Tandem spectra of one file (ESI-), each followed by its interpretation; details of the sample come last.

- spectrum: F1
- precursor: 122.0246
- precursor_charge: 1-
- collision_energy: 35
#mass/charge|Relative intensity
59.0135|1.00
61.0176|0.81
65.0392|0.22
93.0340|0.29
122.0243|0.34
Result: Tentative composition C6H4NO2-. Elutes at 5.6 min.

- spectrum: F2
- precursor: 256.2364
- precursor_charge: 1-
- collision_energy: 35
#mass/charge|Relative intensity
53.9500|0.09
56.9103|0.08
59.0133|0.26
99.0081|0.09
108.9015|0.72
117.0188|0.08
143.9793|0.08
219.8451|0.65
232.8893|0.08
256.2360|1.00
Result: Composition C16H31O2-; not identified further. The selected precursor is its M+1 isotope peak. The spectrum may be mixed. Elutes at 5.5 min.

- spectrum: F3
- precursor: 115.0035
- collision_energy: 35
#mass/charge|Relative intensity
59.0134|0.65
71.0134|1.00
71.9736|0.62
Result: Likely formula C4H4O4 ([M-H]-, ion C4H3O4-). Confidence 0.82. The spectrum may be mixed. Elutes at 5.6 min.
Assigned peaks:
- 59.0134 C2H3O2- loss of C2O2
- 71.0134 C3H3O2- loss of CO2
Candidates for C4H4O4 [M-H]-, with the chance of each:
- Fumaric acid, O=C(O)C=CC(=O)O 26%
- something else 74%

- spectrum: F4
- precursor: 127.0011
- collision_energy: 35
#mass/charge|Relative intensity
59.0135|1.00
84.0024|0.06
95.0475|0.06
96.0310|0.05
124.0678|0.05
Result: [M+Na-2H]- of C3H6O4; best candidate, uncertain: Glyceric acid, O=C(O)C(O)CO. Another ion of the same compound would help confirm this. Confidence 0.69. Elutes at 5.5 min.
Assigned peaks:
- 59.0135 C2H3O2- loss of CHNaO2

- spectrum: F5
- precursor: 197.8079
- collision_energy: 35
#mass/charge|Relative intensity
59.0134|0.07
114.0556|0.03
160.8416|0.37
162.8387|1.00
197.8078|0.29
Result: Reads as inorganic or metal-containing ion. Confidence 0.65. Elutes at 5.6 min.

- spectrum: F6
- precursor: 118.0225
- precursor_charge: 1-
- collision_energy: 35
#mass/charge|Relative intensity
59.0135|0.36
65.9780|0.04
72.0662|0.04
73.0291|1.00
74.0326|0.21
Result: Likely formula C4H6O4 ([M-H]-, ion C4H5O4-). The selected precursor is its M+1 isotope peak. Confidence 0.82. Elutes at 5.6 min.

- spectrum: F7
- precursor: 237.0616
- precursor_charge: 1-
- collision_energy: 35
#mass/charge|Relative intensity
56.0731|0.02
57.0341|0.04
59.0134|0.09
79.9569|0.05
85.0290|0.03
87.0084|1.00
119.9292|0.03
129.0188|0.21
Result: [M-H]- of C8H14O8; best candidate, uncertain: O=C(O)C(=O)CC(O)C(O)C(O)C(O)CO. Confidence 0.52. Elutes at 5.5 min.
Assigned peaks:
- 59.0134 C2H3O2-
- 87.0084 C3H3O3-
- 129.0188 C5H5O4-
Candidates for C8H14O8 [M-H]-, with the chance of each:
- O=C(O)C(=O)CC(O)C(O)C(O)C(O)CO 52%
- 3-Deoxy-manno-oct-2-ulosonic acid, O=C(O)C1(O)CC(O)C(O)C(C(O)CO)O1 26%
- something else 22%

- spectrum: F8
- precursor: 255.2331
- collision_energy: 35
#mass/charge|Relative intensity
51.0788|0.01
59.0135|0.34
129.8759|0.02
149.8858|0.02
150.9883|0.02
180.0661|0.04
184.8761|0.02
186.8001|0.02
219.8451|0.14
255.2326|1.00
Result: Likely formula C16H32O2 ([M-H]-, ion C16H31O2-). Confidence 0.76. Elutes at 5.6 min.
Assigned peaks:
- 59.0135 C2H3O2-
- 255.2326 C16H31O2- (precursor)
Candidates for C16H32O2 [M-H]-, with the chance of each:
- Palmitic acid, CCCCCCCCCCCCCCCC(=O)O 9%
- 3,7,11-trimethyltridecanoic acid, CCC(C)CCCC(C)CCCC(C)CC(=O)O 5%
- Tetradecyl acetate, CCCCCCCCCCCCCCOC(C)=O 3%
- something else 83%

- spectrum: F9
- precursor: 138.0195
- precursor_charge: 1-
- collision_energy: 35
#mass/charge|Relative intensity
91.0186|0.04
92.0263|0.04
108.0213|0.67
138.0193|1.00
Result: Likely formula C6H5NO3 ([M-H]-, ion C6H4NO3-). Elutes at 5.6 min.

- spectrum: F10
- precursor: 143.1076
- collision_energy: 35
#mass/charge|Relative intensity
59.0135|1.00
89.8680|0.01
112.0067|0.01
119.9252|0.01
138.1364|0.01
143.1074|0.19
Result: Likely formula C8H16O2 ([M-H]-, ion C8H15O2-). Confidence 0.74. Elutes at 5.6 min.
Assigned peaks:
- 59.0135 C2H3O2- loss of C6H12
- 143.1074 C8H15O2- (precursor)
Candidates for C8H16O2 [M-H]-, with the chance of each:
- Hexyl acetate, CCCCCCOC(C)=O 25%
- something else 75%

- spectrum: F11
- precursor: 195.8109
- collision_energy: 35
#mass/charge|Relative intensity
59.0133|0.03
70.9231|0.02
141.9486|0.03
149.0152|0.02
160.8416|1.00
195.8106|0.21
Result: Reads as inorganic or metal-containing ion. Confidence 0.65. Elutes at 5.6 min.

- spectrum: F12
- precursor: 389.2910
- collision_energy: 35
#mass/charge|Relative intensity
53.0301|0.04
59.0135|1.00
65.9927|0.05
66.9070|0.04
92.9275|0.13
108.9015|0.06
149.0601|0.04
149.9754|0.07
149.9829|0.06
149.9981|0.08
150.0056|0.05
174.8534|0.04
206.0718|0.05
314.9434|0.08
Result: Tentative composition C21H41O6-. This scan alone may not settle the call. Confidence 0.78. Elutes at 5.5 min.
Assigned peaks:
- 59.0135 C2H3O2-
- 149.0601 C9H9O2-

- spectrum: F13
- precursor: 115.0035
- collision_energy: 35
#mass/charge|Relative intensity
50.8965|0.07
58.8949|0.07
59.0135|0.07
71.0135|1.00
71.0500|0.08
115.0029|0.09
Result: [M-H]- of C4H4O4; best candidate, uncertain: Fumaric acid, O=C(O)C=CC(=O)O. Confidence 0.53. Elutes at 5.5 min.
Assigned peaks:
- 59.0135 C2H3O2- loss of C2O2
- 71.0135 C3H3O2- loss of CO2
- 115.0029 C4H3O4- (precursor)
Candidates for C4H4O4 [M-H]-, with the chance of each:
- Fumaric acid, O=C(O)C=CC(=O)O 53%
- something else 47%

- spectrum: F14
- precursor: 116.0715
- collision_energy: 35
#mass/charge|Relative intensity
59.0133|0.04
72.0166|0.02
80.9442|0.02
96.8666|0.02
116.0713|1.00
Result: Composition C5H10NO2-; not identified further. This scan alone may not settle the call. Elutes at 5.5 min.

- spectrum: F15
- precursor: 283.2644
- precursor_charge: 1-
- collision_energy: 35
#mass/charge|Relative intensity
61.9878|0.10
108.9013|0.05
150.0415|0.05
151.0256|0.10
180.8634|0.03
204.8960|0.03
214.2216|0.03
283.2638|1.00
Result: Composition C18H35O2-; not identified further. Elutes at 5.5 min.

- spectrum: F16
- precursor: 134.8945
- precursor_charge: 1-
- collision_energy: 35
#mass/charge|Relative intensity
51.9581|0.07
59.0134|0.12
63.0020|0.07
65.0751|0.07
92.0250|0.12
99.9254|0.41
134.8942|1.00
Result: Formula: undetermined. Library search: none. Elutes at 5.6 min.

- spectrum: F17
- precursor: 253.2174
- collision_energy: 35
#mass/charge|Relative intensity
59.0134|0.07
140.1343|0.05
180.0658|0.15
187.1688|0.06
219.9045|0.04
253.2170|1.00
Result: Tentative composition C16H29O2-. Elutes at 5.5 min.

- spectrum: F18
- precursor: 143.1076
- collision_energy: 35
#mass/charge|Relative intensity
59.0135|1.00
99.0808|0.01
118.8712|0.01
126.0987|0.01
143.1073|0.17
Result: Likely formula C8H16O2 ([M-H]-, ion C8H15O2-). Confidence 0.81. Elutes at 5.6 min.
Assigned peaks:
- 59.0135 C2H3O2- loss of C6H12
- 143.1073 C8H15O2- (precursor)
Candidates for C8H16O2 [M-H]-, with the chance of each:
- Hexyl acetate, CCCCCCOC(C)=O 25%
- something else 75%

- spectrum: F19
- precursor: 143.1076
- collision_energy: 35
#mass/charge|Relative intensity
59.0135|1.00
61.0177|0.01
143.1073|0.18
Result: Likely formula C8H16O2 ([M-H]-, ion C8H15O2-). Confidence 0.85. Elutes at 5.5 min.
Assigned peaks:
- 59.0135 C2H3O2- loss of C6H12
- 143.1073 C8H15O2- (precursor)
Candidates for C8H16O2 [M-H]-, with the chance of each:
- octanoate, CCCCCCCC(=O)O 27%
- Hexyl acetate, CCCCCCOC(C)=O 6%
- something else 67%

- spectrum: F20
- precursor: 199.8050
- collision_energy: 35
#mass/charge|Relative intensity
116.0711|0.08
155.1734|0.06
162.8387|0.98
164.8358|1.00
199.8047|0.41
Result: Reads as inorganic or metal-containing ion. This scan alone may not settle the call. Confidence 0.78. Elutes at 5.5 min.

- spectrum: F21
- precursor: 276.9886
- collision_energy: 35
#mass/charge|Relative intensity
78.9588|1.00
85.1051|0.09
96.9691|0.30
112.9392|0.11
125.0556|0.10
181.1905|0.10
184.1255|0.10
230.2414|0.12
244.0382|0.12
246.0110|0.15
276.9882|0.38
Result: [M-H]- of C5H12O9P2, probably 3-Methyl-1,2,3,4-tetrahydroxybutane-1,3-cyclic bisphosphate, CC1(CO)OP(=O)(O)OP(=O)(O)OCC1O. Confidence 0.83. Elutes at 5.6 min.
Assigned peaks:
- 78.9588 O3P- metaphosphate
- 96.9691 H2O4P- dihydrogen phosphate
- 276.9882 C5H11O9P2- (precursor)
Candidates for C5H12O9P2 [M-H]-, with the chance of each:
- 3-Methyl-1,2,3,4-tetrahydroxybutane-1,3-cyclic bisphosphate, CC1(CO)OP(=O)(O)OP(=O)(O)OCC1O 83%
- something else 17%

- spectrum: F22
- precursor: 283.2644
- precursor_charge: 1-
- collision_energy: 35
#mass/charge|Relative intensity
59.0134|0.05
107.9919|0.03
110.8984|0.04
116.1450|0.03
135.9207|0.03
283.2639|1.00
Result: Composition C18H35O2-; not identified further. Elutes at 5.6 min.

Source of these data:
Source: Vibrio cholerae
Instrument: Thermo Fusion Orbitrap
Method: hilic neg
Material: bacterial cells
Strain: N16961 background
Run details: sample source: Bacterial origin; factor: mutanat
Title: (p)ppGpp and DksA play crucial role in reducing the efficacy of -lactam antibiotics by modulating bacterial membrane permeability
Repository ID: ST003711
